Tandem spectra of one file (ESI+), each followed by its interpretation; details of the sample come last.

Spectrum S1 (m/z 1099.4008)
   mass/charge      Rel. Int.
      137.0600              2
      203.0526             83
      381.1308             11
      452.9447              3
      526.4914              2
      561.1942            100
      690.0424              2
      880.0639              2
Tentative composition C52H68NaO24+. This ion alone may not settle the call. Some main peaks are unassigned, so the spectrum may be mixed. Retention 1.9 min.

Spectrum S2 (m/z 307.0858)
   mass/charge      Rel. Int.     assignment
       93.0337              4       C6H5O+
       95.0604              1
      108.0444              3      C6H6NO+
      120.0443              7      C7H6NO+
      122.0711              1
      123.0791              8     C6H9N3+•
      124.0869             29     C6H10N3+
      136.0394              8     C7H6NO2+
      138.0547              2     C7H8NO2+
      148.0505              5     C7H6N3O+
      184.0064             20    C7H6NO3S+
      204.0438             36  C6H10N3O3S+
      213.1134              1
      241.1085             16 C13H13N4O+ (loss of H2O2S)
      307.0855            100 C13H15N4O3S+ (precursor)
Likely Cc1cc(C)nc(NS(=O)(=O)c2ccc(NC=O)cc2)n1 (C13H14N4O3S, [M+H]+). Likely class: Benzene and substituted derivatives. Estimated probability 0.73. Retention 2.0 min.
Chance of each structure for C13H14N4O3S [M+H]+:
Cc1cc(C)nc(NS(=O)(=O)c2ccc(NC=O)cc2)n1, p=73%
something else, p=27%

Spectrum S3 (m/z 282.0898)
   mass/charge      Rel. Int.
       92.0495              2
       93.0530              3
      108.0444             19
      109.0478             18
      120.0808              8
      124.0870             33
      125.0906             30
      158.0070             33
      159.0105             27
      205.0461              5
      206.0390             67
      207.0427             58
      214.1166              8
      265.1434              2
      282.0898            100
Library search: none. Formula: undetermined. Fragments with one fitting formula: 124.0870 C6H10N3+, 120.0808 C8H10N+, 108.0444 C6H6NO+. Retention 2.0 min.

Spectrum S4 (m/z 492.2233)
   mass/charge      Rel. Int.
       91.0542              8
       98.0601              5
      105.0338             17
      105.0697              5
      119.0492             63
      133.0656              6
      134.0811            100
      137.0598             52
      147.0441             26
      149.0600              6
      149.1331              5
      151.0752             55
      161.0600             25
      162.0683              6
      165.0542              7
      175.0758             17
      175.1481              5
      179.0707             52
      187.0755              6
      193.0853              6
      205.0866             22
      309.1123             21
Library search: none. Candidate ion formulas, none certain: C25H34NO9+ (95% of fragment height). The first would be C25H30O9 as [M+NH4]+. Under C25H34NO9+: fragment formulas: 205.0866 C12H13O3+, 193.0853 C11H13O3+, 187.0755 C12H11O2+, 179.0707 C10H11O3+, 175.1481 C13H19+, 175.0758 C11H11O2+, 165.0542 C9H9O3+, 161.0600 C10H9O2+, 151.0752 C9H11O2+, 149.1331 C11H17+, 149.0600 C9H9O2+, 147.0441 C9H7O2+, 137.0598 C8H9O2+, 133.0656 C9H9O+, 119.0492 C8H7O+, 105.0697 C8H9+, 105.0338 C7H5O+, 91.0542 C7H7+. Retention 2.0 min.

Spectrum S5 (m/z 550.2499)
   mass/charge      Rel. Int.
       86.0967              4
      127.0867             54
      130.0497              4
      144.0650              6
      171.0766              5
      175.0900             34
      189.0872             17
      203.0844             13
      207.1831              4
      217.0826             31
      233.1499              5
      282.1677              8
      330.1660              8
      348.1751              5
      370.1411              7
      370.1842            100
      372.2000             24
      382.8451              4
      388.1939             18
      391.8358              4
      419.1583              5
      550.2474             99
Tentative composition C22H41NNaO13+. This scan alone may not settle the call. Retention 2.1 min.

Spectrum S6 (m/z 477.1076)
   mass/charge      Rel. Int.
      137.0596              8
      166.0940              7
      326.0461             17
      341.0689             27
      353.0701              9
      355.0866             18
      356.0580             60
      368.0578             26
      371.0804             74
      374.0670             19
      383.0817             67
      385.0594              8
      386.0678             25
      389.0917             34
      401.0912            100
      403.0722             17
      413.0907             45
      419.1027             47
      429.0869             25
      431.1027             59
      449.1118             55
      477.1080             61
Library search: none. Candidate ion formulas, none certain: C28H17N2O6+ (100% of fragment height); C19H25O12S+ (96% of fragment height). Losses from the precursor: CO to 449.1118, CH2O2 to 431.1027, CH2O2 + H2O to 413.0907. Retention 2.1 min.

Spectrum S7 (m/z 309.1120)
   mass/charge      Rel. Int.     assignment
       85.0286             13      C4H5O2+
       97.0287              3      C5H5O2+
      101.0962              2
      111.1169             10
      116.9742              1
      119.8636              2
      127.0387              2      C6H7O3+
      129.1271             11
      145.0496              3      C6H9O4+
      189.8860              2
      249.0905              4 C17H13O2+ (loss of C2H4O2)
      277.0861             14 C18H13O3+ (loss of CH4O)
      294.0885             30   C18H14O4+•
      309.1118            100 C19H17O4+ (precursor)
Tentative composition C19H17O4+. Estimated probability 0.60. Retention 2.1 min.
Chance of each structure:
2-hydroxy-1,7,8-trimethoxypyrene, COc1cc2ccc3cc(O)c(OC)c4ccc(c1OC)c2c34 as [M+H]+, p=7%
COc1cc(-c2cc(CO)cc3cc(OC)c(O)cc23)ccc1O as [M+H-H2O]+, p=3%
something else, p=90%

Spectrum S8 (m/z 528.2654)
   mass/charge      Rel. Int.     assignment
       79.0544              3
       97.1014              2
      104.0706              2
      109.1011              3
      120.0656              9    C4H10NO3+
      124.1121              3
      166.1223              3
      184.1330              3
      256.1541             12   C13H22NO4+
      258.1697              6   C13H24NO4+
      274.1649             15   C13H24NO5+
      292.1757              3
      348.2021             21   C16H30NO7+
      366.2124            100   C16H32NO8+
C22H42NO13+; most likely C22H41NO13 as [M+H]+. No structure assigned. Estimated probability 0.86. Retention 2.1 min.

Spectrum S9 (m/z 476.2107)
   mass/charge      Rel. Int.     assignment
      113.0209              3
      154.0475              5   C5H9NNaO3+
      185.0424              2
      192.0999              3  C9H15NNaO2+
      194.1154              5  C9H17NNaO2+
      203.0527             10   C6H12NaO6+
      208.1311              8 C10H19NNaO2+
      236.1265              3 C11H19NNaO3+
      266.1363              1
      296.1469             38 C13H23NNaO5+
      298.1624             67 C13H25NNaO5+
      314.1571             70 C13H25NNaO6+
      476.2104            100 C19H35NNaO11+ (precursor)
C19H35NNaO11+; most likely C19H35NO11 as [M+Na]+. No structure assigned. Estimated probability 0.86. Retention 2.1 min.

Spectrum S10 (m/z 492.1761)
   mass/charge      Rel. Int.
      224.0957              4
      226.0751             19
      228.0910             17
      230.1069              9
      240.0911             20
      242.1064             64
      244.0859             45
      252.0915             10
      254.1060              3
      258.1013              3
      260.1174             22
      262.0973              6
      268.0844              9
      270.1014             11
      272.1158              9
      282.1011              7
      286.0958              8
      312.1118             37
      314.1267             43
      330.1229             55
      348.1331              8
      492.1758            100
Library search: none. Formula: undetermined. Losses from the precursor: C6H10O5 to 330.1229, C6H12O6 to 312.1118. Retention 2.1 min.

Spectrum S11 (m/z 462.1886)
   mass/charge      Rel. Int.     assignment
       76.0219             47      C2H6NS+
       84.0447              8      C4H6NO+
      109.1011              2
      116.0163             11     C4H6NOS+
      125.0295              2
      130.0501             13     C5H8NO3+
      137.0962             27      C9H13O+
      142.0321              3
      144.0114             16    C5H6NO2S+
      162.0221             74    C5H8NO3S+
      170.0279              2
      177.0329             10
      179.0486            100
      187.0539              2
      212.1097              5   C11H18NOS+
      215.0480              3
      233.0594             26
      291.0658              3
      297.1262              3
      308.0910             33 C10H18N3O6S+
C19H32N3O8S+; most likely C19H31N3O8S as [M+H]+. No structure assigned. This scan alone may not settle the call. Estimated probability 0.86. Retention 2.2 min.

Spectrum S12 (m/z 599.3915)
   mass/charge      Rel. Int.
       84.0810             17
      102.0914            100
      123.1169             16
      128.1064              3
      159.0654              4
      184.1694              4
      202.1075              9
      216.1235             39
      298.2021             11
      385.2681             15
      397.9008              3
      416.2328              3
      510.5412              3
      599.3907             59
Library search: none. Formula: undetermined. Fragments with one fitting formula: 123.1169 C9H15+, 102.0914 C5H12NO+, 84.0810 C5H10N+. Retention 2.2 min.

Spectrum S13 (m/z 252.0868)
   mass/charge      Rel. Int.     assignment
      103.0543              3
      118.0652              6       C8H8N+
      120.0808            100 C8H10N+ phenylalanine immonium
      146.0601             17      C9H8NO+
      166.0865              4
      188.0707             37 C11H10NO2+ (loss of CH2O2 + H2O)
      206.0813             94 C11H12NO3+ (loss of CH2O2)
Likely n-carboxyacetyl-d-phenylalanine, O=C(O)CC(=O)NC(Cc1ccccc1)C(=O)O (C12H13NO5, [M+H]+). Estimated probability 0.75. Retention 2.2 min.
Chance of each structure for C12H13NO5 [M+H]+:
n-carboxyacetyl-d-phenylalanine, O=C(O)CC(=O)NC(Cc1ccccc1)C(=O)O, p=75%
something else, p=25%

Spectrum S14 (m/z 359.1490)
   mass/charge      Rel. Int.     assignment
       91.0543              9        C7H7+
      105.0699              6        C8H9+
      119.0492             18       C8H7O+
      121.0647              5       C8H9O+
      133.0649              8       C9H9O+
      137.0598            100      C8H9O2+
      145.0646              4      C10H9O+
      147.0441             13      C9H7O2+
      149.0600             14      C9H9O2+
      151.0755             13     C9H11O2+
      161.0599             27     C10H9O2+
      162.0676             11   C10H10O2+•
      175.0755             32    C11H11O2+
      179.0708              7    C10H11O3+
      187.0755             16    C12H11O2+
      193.0860             10    C11H13O3+
      197.1173              7    C11H17O3+
      205.0862             18    C12H13O3+
      219.0809              5
      251.1063              7    C17H15O2+
      279.1015              7 C18H15O3+ (loss of C2H8O3)
      309.1120              6 C19H17O4+ (loss of CH6O2)
[M+H-H2O]+ of C20H24O7; best candidate, uncertain: COc1cc(C(O)C(CO)Oc2ccc(C=CCO)cc2OC)ccc1O. Estimated probability 0.59. Retention 2.2 min.
Chance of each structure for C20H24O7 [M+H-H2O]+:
COc1cc(C(O)C(CO)Oc2ccc(C=CCO)cc2OC)ccc1O, p=59%
something else, p=41%

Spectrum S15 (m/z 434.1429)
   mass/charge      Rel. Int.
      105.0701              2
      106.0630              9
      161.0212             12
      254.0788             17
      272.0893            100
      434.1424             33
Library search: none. Candidate ion formulas, none certain: C14H29NO12P+ (96% of fragment height); C19H25NNaO9+ (96% of fragment height). Under C14H29NO12P+: main product ions: 272.0893 C8H19NO7P+, 254.0788 C8H17NO6P+, 161.0212 C2H10O6P+. Losses from the precursor: C6H10O5 to 272.0893, C6H12O6 to 254.0788. Retention 2.2 min.

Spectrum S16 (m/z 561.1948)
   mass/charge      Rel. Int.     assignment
       83.0107              1
       95.0106              2    C3H4NaO2+
       96.0185              1
      113.0209              2    C3H6NaO3+
      119.0494              1
      137.0596              1
      151.0756              1
      157.0476              1
      185.0426              5   C6H10NaO5+
      185.0575              1
      201.0364              4   C6H10NaO6+
      202.0602             13 C10H11NaO3+•
      203.0525             25   C6H12NaO6+
      351.1205              6  C19H20NaO5+
      368.8235              1
      381.1320              3  C20H22NaO6+
      561.1945            100 C26H34NaO12+ (precursor)
[M+Na]+ of C26H34O12; a weak lead is COc1cc(C(OC2OC(CO)C(O)C(O)C2O)C(CO)Oc2ccc(C=CCO)cc2OC)ccc1O or something close to it. Likely class: Organooxygen compounds. Estimated probability 0.53. Retention 2.2 min.
Chance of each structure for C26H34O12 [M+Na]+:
COc1cc(C(OC2OC(CO)C(O)C(O)C2O)C(CO)Oc2ccc(C=CCO)cc2OC)ccc1O, p=23%
COc1ccc(C(OC2OC(CO)C(O)C(O)C2O)C(CO)Oc2ccc(C=CCO)cc2OC)cc1O, p=10%
Citrusin A, COc1cc(C=CCO)ccc1OC(CO)C(O)c1ccc(OC2OC(CO)C(O)C(O)C2O)c(OC)c1, p=6%
COc1cc(C(O)C(COC2OC(CO)C(O)C(O)C2O)Oc2ccc(C=CCO)cc2OC)ccc1O, p=5%
something else, p=56%

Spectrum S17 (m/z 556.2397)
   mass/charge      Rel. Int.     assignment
       91.0544              9        C7H7+
      119.0492             28       C8H7O+
      131.0490             13       C9H7O+
      137.0598            100      C8H9O2+
      147.0440             18      C9H7O2+
      149.0594              9      C9H9O2+
      151.0755             29     C9H11O2+
      161.0598             35     C10H9O2+
      162.0677             11   C10H10O2+•
      163.0753             12    C10H11O2+
      175.0753             35    C11H11O2+
      179.0704             21    C10H11O3+
      187.0754             16    C12H11O2+
      189.0911              7    C12H13O2+
      193.0860             10    C11H13O3+
      205.0861             21    C12H13O3+
      217.0861              6    C13H13O3+
      279.1020             10    C18H15O3+
      291.1019              8    C19H15O3+
      309.1118             18
      311.1272             12
      341.1400              8
[M+NH4]+ of C26H34O12; a weak lead is COc1cc(C(OC2OC(CO)C(O)C(O)C2O)C(CO)Oc2ccc(C=CCO)cc2OC)ccc1O or something close to it. Estimated probability 0.53. Retention 2.3 min.
Chance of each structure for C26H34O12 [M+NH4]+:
Citrusin A, COc1cc(C=CCO)ccc1OC(CO)C(O)c1ccc(OC2OC(CO)C(O)C(O)C2O)c(OC)c1, p=30%
COc1ccc(C(OC2OC(CO)C(O)C(O)C2O)C(CO)Oc2ccc(C=CCO)cc2OC)cc1O, p=13%
COc1cc(C(OC2OC(CO)C(O)C(O)C2O)C(CO)Oc2ccc(C=CCO)cc2OC)ccc1O, p=11%
COc1cc(C(O)C(CO)Oc2ccc(C=CCOC3OC(CO)C(O)C(O)C3O)cc2OC)ccc1O, p=7%
COc1cc(C(O)C(COC2OC(CO)C(O)C(O)C2O)Oc2ccc(C=CCO)cc2OC)ccc1O, p=7%
something else, p=32%

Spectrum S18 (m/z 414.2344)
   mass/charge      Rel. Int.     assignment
       85.0285            100      C4H5O2+
       97.0285             54      C5H5O2+
      103.8662              6
      109.0284              5      C6H5O2+
      110.0844              5
      115.0394             42      C5H7O3+
      121.0282              7      C7H5O2+
      127.0391             62      C6H7O3+
      133.0495             37      C5H9O4+
      145.0498             73      C6H9O4+
      163.0600              7     C6H11O5+
      167.0312              6
      217.1236              8
      241.0713             11
      259.0808              8
      296.1471              5
[M+NH4]+ of C17H32O10; a weak lead is hexyl 6-O-pentopyranosylhexopyranoside, CCCCCCOC1OC(COC2OCC(O)C(O)C2O)C(O)C(O)C1O or something close to it. Likely class: Fatty Acyls. Estimated probability 0.53. Retention 2.3 min.
Chance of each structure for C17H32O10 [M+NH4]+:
hexyl 6-O-pentopyranosylhexopyranoside, CCCCCCOC1OC(COC2OCC(O)C(O)C2O)C(O)C(O)C1O, p=42%
1-Hexanol arabinosylglucoside, CCCCCCOC1OC(COC2OC(CO)C(O)C2O)C(O)C(O)C1O, p=9%
something else, p=49%

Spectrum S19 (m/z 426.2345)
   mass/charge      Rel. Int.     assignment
       85.0286            100      C4H5O2+
       97.0285             66      C5H5O2+
       97.1012             26       C7H13+
      103.0394              3
      109.0287              5      C6H5O2+
      115.0392             31      C5H7O3+
      127.0391             43      C6H7O3+
      132.9617              3
      133.0496             33      C5H9O4+
      143.1070              4
      145.0497             66      C6H9O4+
      163.0602             19     C6H11O5+
      223.0612              6    C11H11O5+
      241.0711              6
      259.0813              7
      264.9264              3
C18H36NO10+; most likely C18H32O10 as [M+NH4]+. No structure assigned. Estimated probability 0.88. Retention 2.4 min.

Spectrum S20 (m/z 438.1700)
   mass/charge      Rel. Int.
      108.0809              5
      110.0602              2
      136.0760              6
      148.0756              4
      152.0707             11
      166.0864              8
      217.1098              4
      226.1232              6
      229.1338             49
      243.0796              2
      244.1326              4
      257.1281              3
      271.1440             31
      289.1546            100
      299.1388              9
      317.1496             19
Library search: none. Candidate ion formulas, none certain: C20H28N3O6S+ (100% of fragment height). The first would be C20H27N3O6S as [M+H]+. Under C20H28N3O6S+: fragments: 317.1496 C17H21N2O4+, 299.1388 C17H19N2O3+, 289.1546 C16H21N2O3+, 271.1440 C16H19N2O2+, 229.1338 C14H17N2O+, 166.0864 C9H12NO2+, 152.0707 C8H10NO2+, 148.0756 C9H10NO+, 136.0760 C8H10NO+, 108.0809 C7H10N+. Retention 2.4 min.

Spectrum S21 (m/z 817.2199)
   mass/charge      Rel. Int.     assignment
      119.0490              5       C8H7O+
      147.0439              8      C9H7O2+
      175.0392             37     C10H7O3+
      207.0654            100    C11H11O4+
      287.0558              5    C15H11O6+
      299.0547             19    C16H11O6+
      329.0655             37    C17H13O7+
      351.1068              6    C17H19O8+
      353.0656             17    C19H13O7+
      383.0777             10    C20H15O8+
      395.0764              7    C21H15O8+
      413.0876              5    C21H17O9+
      431.0989              8   C21H19O10+
      449.1086             11   C21H21O11+
[M+H]+ of C38H40O20; a weak lead is 7-O-(6-sinapoylglucosyl)isoorientin, COc1cc(C=CC(=O)OCC2OC(Oc3cc4oc(-c5ccc(O)c(O)c5)cc(=O)c4c(O)c3C3OC(CO)C(O)C(O)C3O)C(O)C(O)C2O)cc(OC)c1O or something close to it. Estimated probability 0.53. Retention 2.4 min.
Chance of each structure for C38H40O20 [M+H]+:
7-O-(6-sinapoylglucosyl)isoorientin, COc1cc(C=CC(=O)OCC2OC(Oc3cc4oc(-c5ccc(O)c(O)c5)cc(=O)c4c(O)c3C3OC(CO)C(O)C(O)C3O)C(O)C(O)C2O)cc(OC)c1O, p=27%
something else, p=73%

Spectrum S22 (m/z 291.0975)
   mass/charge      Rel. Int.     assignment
      118.0652              3
      130.0652             86       C9H8N+
      132.0806             18      C9H10N+
      142.0647              3
      146.0602             11      C9H8NO+
      159.0920             80    C10H11N2+
      160.0765              2
      170.0604             23     C11H8NO+
      183.0925              3
      184.0761             28    C12H10NO+
      185.0709             34    C11H9N2O+
      187.0867              7   C11H11N2O+
      188.0707             50   C11H10NO2+
      200.0707             13 C12H10NO2+ (loss of C2H5NO3)
      201.1024             20 C12H13N2O+ (loss of C2H2O4)
      227.0818             79 C13H11N2O2+ (loss of CH2O2 + H2O)
      229.0973              3
      231.0775              2
      245.0923            100 C13H13N2O3+ (loss of CH2O2)
      255.0775              3
      273.0869             10 C14H13N2O4+ (loss of H2O)
      291.0994              3 C14H15N2O5+ (precursor)
[M+H]+ of C14H14N2O5; best candidate, uncertain: Malonyltryptophan, O=C(O)CC(=O)NC(Cc1c[nH]c2ccccc12)C(=O)O. Estimated probability 0.68. Retention 2.5 min.
Chance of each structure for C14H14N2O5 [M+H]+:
Malonyltryptophan, O=C(O)CC(=O)NC(Cc1c[nH]c2ccccc12)C(=O)O, p=68%
something else, p=32%

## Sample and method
Species: Cucumis melo
MS platform: Q Exactive
Study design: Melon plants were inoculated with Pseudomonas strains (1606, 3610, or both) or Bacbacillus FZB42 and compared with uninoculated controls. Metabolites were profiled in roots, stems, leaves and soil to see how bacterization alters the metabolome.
This injection: treatment: Bacillus FZB42; material: stem 2
Title: bacterized plants
Repository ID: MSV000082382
